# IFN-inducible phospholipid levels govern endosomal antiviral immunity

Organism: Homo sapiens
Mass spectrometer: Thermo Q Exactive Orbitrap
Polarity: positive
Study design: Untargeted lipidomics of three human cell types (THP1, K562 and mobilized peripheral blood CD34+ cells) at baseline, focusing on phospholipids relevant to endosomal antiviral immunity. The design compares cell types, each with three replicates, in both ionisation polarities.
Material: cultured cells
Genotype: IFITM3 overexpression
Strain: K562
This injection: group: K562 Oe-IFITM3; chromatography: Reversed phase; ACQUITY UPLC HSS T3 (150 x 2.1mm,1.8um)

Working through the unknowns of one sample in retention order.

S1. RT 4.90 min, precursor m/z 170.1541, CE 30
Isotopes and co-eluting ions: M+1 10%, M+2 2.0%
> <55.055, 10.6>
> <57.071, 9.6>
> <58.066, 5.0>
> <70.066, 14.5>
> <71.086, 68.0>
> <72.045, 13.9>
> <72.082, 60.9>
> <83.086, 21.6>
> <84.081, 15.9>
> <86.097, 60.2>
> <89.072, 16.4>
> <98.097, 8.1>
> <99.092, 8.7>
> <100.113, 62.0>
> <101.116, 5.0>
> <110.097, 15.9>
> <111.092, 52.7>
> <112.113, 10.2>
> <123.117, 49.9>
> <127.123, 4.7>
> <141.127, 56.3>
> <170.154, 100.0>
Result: Likely formula C10H19NO ([M+H]+, ion C10H20NO+).

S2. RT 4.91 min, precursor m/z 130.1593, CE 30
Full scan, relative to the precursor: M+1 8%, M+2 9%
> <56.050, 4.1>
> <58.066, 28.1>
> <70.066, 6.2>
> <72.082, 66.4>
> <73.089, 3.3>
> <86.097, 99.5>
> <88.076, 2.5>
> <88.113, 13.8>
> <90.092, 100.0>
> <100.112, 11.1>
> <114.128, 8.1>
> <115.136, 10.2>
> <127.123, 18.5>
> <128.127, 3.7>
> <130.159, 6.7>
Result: Composition C8H20N+; not identified further.
Candidates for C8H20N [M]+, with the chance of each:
diethyl-methyl-propylazanium, CCC[N+](C)(CC)CC (0.06)
Tetraethylammonium, CC[N+](CC)(CC)CC (0.04)
something else (0.90)

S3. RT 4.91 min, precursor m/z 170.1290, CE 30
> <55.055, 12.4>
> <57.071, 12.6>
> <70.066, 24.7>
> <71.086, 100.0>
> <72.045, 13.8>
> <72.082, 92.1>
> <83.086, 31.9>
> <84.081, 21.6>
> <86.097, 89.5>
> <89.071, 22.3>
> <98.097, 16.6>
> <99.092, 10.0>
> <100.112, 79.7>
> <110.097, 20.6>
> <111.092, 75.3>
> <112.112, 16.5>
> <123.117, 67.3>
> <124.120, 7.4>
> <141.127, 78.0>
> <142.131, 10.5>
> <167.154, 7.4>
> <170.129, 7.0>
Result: Tentative composition C8H16N3O+. The spectrum may be mixed.

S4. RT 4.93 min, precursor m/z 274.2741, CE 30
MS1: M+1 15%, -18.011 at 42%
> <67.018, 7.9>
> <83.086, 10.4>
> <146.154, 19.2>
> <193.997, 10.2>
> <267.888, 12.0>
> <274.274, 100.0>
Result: Composition C16H36NO2+; not identified further. A better scan would help confirm this.

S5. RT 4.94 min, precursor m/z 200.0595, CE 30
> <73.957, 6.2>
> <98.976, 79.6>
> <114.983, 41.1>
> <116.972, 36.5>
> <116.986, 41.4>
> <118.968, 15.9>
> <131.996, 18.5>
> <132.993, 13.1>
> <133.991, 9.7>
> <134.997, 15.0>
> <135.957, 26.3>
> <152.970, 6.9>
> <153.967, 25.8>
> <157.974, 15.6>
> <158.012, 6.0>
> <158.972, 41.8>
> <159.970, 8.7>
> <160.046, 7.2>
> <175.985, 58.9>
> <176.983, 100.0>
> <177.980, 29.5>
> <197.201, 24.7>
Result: Unknown. The spectrum may be mixed.

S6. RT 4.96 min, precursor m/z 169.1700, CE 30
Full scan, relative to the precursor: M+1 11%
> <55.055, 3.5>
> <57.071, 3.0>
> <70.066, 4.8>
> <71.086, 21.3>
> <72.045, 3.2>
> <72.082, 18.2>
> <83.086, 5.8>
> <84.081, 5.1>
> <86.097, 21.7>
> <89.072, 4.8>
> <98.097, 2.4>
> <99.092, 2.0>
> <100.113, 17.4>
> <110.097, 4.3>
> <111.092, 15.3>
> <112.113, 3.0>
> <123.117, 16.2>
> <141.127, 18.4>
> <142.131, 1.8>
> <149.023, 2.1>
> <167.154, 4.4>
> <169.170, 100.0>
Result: Tentative composition C10H21N2+.

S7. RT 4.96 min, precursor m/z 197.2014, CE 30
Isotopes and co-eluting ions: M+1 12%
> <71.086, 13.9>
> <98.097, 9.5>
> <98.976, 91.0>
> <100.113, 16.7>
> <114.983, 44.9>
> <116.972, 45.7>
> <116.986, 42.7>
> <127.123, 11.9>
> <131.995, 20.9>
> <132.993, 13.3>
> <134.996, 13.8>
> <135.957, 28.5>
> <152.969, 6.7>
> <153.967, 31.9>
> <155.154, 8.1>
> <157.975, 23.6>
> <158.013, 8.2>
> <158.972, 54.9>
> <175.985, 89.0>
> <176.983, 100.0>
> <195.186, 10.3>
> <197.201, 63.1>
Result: Tentative composition C12H25N2+. This spectrum alone may not be enough to confirm it. Some main peaks are unassigned, so the spectrum may be mixed.

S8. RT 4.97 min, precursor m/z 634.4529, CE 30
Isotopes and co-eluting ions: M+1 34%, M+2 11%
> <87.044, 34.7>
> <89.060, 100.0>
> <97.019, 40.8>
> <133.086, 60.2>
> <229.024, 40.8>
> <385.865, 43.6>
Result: Likely Nonoxynol-9, CCCCCCCCCc1ccc(OCCOCCOCCOCCOCCOCCOCCOCCOCCO)cc1 (C33H60O10, [M+NH4]+). A better scan would help confirm this.
Candidates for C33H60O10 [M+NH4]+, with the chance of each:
Nonoxynol-9, CCCCCCCCCc1ccc(OCCOCCOCCOCCOCCOCCOCCOCCOCCO)cc1 (0.81)
something else (0.19)

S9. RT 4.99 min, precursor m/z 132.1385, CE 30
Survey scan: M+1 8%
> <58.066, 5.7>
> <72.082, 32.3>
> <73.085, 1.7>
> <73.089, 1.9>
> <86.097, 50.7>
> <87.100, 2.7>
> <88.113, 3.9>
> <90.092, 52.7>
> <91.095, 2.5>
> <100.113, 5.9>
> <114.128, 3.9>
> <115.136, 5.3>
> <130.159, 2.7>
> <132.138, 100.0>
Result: Likely formula C7H17NO ([M+H]+, ion C7H18NO+).
Candidates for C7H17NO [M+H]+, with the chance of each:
N-methyl-N-propylpropan-1-amine oxide, CCC[N+](C)([O-])CCC (in silico) (0.13)
something else (0.87)

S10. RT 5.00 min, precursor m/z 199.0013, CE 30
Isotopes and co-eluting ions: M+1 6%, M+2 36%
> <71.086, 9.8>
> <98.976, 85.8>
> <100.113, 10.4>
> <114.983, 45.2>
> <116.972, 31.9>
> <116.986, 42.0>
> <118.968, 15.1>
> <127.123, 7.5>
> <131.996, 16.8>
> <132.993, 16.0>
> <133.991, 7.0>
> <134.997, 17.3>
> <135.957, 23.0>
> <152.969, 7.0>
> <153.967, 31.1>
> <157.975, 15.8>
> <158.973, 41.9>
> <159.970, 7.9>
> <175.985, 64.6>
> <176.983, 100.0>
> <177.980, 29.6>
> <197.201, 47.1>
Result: Likely inorganic or metal-containing ion.

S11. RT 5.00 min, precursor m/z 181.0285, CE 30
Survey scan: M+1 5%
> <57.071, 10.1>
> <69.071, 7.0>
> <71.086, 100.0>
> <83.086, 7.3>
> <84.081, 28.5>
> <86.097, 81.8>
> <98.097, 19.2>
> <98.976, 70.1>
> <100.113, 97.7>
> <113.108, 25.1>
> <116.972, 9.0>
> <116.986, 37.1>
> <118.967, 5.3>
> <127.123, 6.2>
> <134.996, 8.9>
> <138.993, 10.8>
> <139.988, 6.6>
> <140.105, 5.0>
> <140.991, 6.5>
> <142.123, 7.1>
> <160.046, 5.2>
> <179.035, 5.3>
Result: Unknown.

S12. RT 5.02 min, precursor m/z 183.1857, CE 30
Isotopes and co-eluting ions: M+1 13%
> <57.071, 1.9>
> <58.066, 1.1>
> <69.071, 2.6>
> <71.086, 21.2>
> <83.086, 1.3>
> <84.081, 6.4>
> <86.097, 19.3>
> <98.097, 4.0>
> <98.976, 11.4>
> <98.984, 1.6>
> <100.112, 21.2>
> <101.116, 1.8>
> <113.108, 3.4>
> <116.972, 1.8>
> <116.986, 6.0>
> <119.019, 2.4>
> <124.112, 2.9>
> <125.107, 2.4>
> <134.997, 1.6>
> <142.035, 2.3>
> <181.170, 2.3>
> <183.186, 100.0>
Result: Likely formula C11H22N2 ([M+H]+, ion C11H23N2+).

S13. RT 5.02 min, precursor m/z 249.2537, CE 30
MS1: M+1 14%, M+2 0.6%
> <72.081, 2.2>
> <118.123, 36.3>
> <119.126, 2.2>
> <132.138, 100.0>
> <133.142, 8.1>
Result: Fragments with one fitting formula: 132.138 C7H18NO+, 118.123 C6H16NO+.

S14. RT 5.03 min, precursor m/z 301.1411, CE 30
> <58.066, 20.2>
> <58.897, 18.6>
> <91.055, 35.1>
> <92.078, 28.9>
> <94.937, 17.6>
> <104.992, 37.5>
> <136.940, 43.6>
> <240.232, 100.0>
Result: Composition C16H22NaO4+; not identified further. This ion alone may not settle the call. Some main peaks are unassigned, so the spectrum may be mixed. The spectrum may be mixed.

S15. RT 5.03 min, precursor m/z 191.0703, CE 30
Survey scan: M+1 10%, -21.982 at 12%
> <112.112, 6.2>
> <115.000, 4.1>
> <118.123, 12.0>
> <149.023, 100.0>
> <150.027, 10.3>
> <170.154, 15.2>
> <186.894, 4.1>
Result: Precursor loses C3H6 to 149.023. Fragments with one fitting formula: 112.112 C7H14N+.
